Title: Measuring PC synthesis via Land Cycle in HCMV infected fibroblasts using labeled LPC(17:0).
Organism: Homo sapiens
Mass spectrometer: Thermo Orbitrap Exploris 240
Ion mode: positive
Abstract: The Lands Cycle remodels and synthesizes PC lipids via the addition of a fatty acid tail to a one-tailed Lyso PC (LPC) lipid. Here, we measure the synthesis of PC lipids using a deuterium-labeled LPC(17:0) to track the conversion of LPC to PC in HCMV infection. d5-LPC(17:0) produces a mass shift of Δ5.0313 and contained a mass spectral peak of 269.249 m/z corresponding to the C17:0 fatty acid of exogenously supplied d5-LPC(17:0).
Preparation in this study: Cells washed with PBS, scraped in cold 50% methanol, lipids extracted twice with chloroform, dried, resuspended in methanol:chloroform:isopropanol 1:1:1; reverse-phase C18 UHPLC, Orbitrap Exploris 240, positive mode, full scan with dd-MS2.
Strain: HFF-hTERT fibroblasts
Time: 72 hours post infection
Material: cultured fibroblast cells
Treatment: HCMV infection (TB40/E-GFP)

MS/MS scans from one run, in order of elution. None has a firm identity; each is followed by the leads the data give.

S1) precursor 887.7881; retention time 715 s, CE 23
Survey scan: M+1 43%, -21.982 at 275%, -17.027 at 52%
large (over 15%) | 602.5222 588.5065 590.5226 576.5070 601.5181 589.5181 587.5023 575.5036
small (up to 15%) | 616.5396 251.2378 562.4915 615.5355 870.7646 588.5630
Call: Ion formula C56H104NO6+; adduct and structure open. What was isolated is the M+1 isotope of that ion.

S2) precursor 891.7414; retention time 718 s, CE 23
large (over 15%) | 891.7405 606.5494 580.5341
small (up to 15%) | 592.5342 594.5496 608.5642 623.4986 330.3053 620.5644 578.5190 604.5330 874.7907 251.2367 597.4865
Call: Ion formula C56H100NaO6+; adduct and structure open. This ion alone may not settle the call. The spectrum may be mixed.

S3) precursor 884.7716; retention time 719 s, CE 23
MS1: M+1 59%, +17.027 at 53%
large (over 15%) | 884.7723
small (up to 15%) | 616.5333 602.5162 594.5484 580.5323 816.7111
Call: Ion formula C56H102NO6+; adduct and structure open. This scan alone may not settle the call.
